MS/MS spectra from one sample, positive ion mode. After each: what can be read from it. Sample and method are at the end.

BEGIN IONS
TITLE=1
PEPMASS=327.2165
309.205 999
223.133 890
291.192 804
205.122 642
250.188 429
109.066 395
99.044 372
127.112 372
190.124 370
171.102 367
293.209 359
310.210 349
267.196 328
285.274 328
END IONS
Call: Tentative composition C18H31O5+. RT = 4.4 min

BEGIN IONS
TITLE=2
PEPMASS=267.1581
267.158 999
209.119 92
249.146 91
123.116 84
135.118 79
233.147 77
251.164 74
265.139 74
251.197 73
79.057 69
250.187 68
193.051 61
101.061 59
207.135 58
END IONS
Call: Tentative composition C15H23O4+. RT = 4.4 min

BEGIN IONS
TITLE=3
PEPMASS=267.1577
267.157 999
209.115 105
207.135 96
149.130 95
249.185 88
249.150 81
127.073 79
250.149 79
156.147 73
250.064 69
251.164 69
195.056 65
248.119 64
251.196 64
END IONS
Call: [M+Na]+ of C13H24O4; a weak lead is Diethyl azelate, CCOC(=O)CCCCCCCC(=O)OCC or something close to it. RT = 4.4 min

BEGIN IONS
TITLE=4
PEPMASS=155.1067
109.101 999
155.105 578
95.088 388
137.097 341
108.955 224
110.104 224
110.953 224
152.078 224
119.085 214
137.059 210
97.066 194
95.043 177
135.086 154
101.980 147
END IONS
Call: Ion formula C9H15O2+; adduct and structure open. RT = 4.5 min

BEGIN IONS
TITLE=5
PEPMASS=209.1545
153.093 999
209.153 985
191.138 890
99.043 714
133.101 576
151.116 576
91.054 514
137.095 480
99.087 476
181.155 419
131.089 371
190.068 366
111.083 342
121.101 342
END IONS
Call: Ion formula C13H21O2+; adduct and structure open. A better scan would help confirm this. Much of the strong signal is not assigned to this ion. RT = 4.6 min

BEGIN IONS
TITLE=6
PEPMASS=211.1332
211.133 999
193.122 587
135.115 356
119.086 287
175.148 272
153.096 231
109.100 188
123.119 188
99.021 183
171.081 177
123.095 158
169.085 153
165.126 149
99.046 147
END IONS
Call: Ion formula C12H19O3+; adduct and structure open. Much of the strong signal is not assigned to this ion. RT = 4.7 min

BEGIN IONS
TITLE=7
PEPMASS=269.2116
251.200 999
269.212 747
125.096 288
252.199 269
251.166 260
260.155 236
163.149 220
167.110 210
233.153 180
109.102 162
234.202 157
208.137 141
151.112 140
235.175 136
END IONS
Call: Tentative composition C16H29O3+. Much of the strong signal is not assigned to this ion. RT = 4.9 min

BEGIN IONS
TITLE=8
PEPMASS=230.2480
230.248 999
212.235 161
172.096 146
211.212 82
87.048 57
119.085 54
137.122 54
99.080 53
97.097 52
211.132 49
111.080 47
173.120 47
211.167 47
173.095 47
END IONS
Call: Tentative composition C14H32NO+. RT = 4.9 min

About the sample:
Source given for the study: environmental samples
Mass spectrometer: maXis
Material: house surface swab
Setting: houses along an urbanization gradient, Amazon
Dataset: Amazon urbanization - housing analysis
Accession: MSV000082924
